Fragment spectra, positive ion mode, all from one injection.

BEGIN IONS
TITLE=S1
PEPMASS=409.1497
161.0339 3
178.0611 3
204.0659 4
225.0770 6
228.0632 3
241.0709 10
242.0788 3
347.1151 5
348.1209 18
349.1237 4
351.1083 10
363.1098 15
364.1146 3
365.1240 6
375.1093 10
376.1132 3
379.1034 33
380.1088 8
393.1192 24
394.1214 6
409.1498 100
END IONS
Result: Formula candidates: C21H21N4O5+ 0.26. Observed at 327 s.

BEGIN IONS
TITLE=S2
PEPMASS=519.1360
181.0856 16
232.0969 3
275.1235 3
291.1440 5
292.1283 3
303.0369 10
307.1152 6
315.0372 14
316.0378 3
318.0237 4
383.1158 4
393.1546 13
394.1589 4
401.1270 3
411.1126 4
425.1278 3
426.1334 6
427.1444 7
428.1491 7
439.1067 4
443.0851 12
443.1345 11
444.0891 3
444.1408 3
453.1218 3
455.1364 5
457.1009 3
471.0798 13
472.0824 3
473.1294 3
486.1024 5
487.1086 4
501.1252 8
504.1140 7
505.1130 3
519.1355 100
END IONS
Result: Mass differences fit H2O to 501.1252, CH4O to 487.1086, CH2O2 to 473.1294. Observed at 348 s.

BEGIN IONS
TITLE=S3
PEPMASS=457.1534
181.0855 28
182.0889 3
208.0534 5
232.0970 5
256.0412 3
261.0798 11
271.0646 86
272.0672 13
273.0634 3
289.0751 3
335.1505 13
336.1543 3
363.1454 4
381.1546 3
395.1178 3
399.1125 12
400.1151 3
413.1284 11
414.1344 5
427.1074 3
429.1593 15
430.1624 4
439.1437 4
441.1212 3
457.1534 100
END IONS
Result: Ion C22H25N4O5S+, likely [M+H]+ of C22H24N4O5S; structure open. Estimated probability 0.85. Observed at 349 s.
Peak formulas, by exact mass: 457.1534 C22H25N4O5S+ precursor; 439.1437 C22H23N4O4S+ loss of H2O; 429.1593 C21H25N4O4S+ loss of CO; 399.1125 C21H21NO5S+•; 335.1505 C21H21NO3+•; 271.0646 C13H11N4OS+; 261.0798 C12H13N4OS+; 256.0412 C14H10NO2S+; 208.0534 C9H10N3OS+; 181.0855 C10H13O3+

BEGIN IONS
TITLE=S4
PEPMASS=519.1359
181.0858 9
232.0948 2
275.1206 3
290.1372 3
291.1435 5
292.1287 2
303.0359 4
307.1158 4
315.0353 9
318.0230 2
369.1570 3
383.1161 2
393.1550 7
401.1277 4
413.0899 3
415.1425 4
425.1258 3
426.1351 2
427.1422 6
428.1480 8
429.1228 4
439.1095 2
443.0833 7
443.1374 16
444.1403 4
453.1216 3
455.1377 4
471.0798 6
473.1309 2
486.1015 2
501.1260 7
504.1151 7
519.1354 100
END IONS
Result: Mass differences fit H2O to 501.1260, CH2O2 to 473.1309. Observed at 350 s.

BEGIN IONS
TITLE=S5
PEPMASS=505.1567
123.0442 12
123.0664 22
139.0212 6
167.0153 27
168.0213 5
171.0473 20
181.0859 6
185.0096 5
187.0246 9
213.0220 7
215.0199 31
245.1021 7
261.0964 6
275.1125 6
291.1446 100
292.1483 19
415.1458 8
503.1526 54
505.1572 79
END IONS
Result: Ion formula probably C23H29N4O5S2+. Estimated probability 0.53. Observed at 350 s.
Peak formulas, by exact mass: 181.0859 C10H13O3+; 171.0473 C8H11O2S+; 167.0153 C8H7O2S+; 139.0212 C7H7OS+; 123.0664 C5H7N4+; 123.0442 C7H7O2+

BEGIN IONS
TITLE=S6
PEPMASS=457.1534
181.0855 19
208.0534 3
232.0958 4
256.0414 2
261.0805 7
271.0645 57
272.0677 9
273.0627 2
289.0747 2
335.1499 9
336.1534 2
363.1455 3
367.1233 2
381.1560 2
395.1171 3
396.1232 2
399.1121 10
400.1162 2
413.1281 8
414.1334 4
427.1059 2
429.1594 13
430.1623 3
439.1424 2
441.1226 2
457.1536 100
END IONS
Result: Ion C22H25N4O5S+, likely [M+H]+ of C22H24N4O5S; structure open. Estimated probability 0.85. Observed at 351 s.
Peak formulas, by exact mass: 457.1536 C22H25N4O5S+ precursor; 427.1059 C20H19N4O5S+ loss of C2H6; 335.1499 C19H19N4O2+; 271.0645 C13H11N4OS+; 232.0958 C13H14NO3+; 208.0534 C9H10N3OS+; 181.0855 C10H13O3+

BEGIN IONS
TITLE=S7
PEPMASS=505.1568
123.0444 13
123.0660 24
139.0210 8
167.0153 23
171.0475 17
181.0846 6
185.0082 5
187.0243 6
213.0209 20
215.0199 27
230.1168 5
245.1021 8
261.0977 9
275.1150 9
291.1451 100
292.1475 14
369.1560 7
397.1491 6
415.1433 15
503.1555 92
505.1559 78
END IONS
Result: Ion formula probably C23H29N4O5S2+. Estimated probability 0.53. Observed at 351 s.
Peak formulas, by exact mass: 505.1559 C23H29N4O5S2+ precursor; 291.1451 C14H19N4O3+; 230.1168 C14H16NO2+; 213.0209 C9H9O4S+; 185.0082 C8H9OS2+; 181.0846 C10H13O3+; 171.0475 C8H11O2S+; 167.0153 C8H7O2S+; 139.0210 C7H7OS+; 123.0660 C5H7N4+; 123.0444 C7H7O2+

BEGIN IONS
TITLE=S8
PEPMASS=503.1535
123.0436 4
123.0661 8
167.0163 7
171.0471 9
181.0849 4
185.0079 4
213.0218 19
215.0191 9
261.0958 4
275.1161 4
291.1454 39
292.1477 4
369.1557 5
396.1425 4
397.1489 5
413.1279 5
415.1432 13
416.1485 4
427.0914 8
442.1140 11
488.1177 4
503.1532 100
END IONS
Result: By mass alone: 123.0661 C5H7N4+, 123.0436 C7H7O2+. Observed at 354 s.

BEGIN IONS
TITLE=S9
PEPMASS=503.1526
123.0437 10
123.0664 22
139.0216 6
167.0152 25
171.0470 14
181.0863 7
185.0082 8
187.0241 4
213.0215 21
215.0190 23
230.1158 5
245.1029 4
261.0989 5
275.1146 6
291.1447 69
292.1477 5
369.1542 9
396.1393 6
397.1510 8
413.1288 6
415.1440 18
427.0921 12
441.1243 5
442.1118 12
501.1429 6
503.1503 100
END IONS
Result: By mass alone: 123.0664 C5H7N4+, 123.0437 C7H7O2+. Observed at 355 s.

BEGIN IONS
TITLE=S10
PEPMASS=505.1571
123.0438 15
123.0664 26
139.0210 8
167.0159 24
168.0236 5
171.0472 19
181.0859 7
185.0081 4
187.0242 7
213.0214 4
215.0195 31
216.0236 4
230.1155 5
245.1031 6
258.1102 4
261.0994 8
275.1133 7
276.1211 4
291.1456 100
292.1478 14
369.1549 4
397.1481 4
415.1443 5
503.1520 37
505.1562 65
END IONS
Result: Ion formula probably C23H29N4O5S2+. Estimated probability 0.53. Observed at 356 s.
Peak formulas, by exact mass: 291.1456 C16H21NO4+•; 276.1211 C15H18NO4+; 245.1031 C12H13N4O2+; 181.0859 C10H13O3+; 171.0472 C8H11O2S+; 167.0159 C8H7O2S+; 139.0210 C7H7OS+; 123.0664 C5H7N4+; 123.0438 C7H7O2+

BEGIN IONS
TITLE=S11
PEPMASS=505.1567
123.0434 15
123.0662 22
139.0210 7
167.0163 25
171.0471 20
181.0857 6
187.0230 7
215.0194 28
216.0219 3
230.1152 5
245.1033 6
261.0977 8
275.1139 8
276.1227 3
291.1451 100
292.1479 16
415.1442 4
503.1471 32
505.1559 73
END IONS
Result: Ion formula probably C23H29N4O5S2+. Estimated probability 0.53. Observed at 358 s.
Peak formulas, by exact mass: 505.1559 C23H29N4O5S2+ precursor; 291.1451 C14H19N4O3+; 245.1033 C12H13N4O2+; 181.0857 C10H13O3+; 171.0471 C8H11O2S+; 167.0163 C8H7O2S+; 139.0210 C7H7OS+; 123.0662 C5H7N4+; 123.0434 C7H7O2+

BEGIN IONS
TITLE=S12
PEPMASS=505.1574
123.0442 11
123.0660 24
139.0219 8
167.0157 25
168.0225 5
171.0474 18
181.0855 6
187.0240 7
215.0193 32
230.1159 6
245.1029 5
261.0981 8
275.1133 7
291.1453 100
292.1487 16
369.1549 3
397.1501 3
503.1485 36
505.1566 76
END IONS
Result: Ion formula probably C23H29N4O5S2+. Estimated probability 0.53. Observed at 359 s.
Peak formulas, by exact mass: 505.1566 C23H29N4O5S2+ precursor; 261.0981 C12H13N4O3+; 230.1159 C14H16NO2+; 181.0855 C10H13O3+; 171.0474 C8H11O2S+; 168.0225 C6H6N3OS+; 167.0157 C8H7O2S+; 123.0660 C5H7N4+; 123.0442 C7H7O2+

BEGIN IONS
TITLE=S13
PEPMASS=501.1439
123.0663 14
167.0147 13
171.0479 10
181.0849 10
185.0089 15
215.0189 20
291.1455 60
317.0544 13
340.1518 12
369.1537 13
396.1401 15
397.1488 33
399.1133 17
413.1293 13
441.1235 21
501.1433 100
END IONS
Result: Mass differences fit C2H4O2 to 441.1235. By mass alone: 123.0663 C5H7N4+. Observed at 361 s.

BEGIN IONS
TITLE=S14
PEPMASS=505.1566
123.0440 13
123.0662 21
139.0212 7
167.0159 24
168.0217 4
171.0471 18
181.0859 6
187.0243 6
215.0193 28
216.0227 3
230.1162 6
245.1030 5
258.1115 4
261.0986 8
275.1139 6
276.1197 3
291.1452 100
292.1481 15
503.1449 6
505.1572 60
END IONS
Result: Ion formula probably C23H29N4O5S2+. Estimated probability 0.53. Observed at 366 s.
Peak formulas, by exact mass: 505.1572 C23H29N4O5S2+ precursor; 245.1030 C12H13N4O2+; 230.1162 C14H16NO2+; 181.0859 C10H13O3+; 171.0471 C8H11O2S+; 167.0159 C8H7O2S+; 139.0212 C7H7OS+; 123.0662 C5H7N4+; 123.0440 C7H7O2+

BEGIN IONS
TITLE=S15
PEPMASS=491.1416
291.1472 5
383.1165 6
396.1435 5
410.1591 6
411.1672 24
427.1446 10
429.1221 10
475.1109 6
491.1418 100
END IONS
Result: Formula candidates: C17H31O14S+ 0.29. Observed at 368 s.

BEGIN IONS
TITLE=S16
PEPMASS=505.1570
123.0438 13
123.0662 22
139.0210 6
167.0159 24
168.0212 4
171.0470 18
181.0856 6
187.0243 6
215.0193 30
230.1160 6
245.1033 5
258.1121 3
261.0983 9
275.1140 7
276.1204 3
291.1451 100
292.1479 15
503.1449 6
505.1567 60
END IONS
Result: Ion formula probably C23H29N4O5S2+. Estimated probability 0.53. Observed at 369 s.
Peak formulas, by exact mass: 505.1567 C23H29N4O5S2+ precursor; 291.1451 C14H19N4O3+; 245.1033 C12H13N4O2+; 230.1160 C14H16NO2+; 181.0856 C10H13O3+; 171.0470 C8H11O2S+; 167.0159 C8H7O2S+; 139.0210 C7H7OS+; 123.0662 C5H7N4+; 123.0438 C7H7O2+

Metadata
Species: Burkholderia cenocepacia
Acquired on: impact II
Preparation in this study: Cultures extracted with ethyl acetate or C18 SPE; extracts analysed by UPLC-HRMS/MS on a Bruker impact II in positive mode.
Genotype: hmgA mutant (pyomelanin-producing)
Method: positive mode, impact II
Medium: M9 minimal medium
Extract: ethyl acetate
Strain: K56-2
Data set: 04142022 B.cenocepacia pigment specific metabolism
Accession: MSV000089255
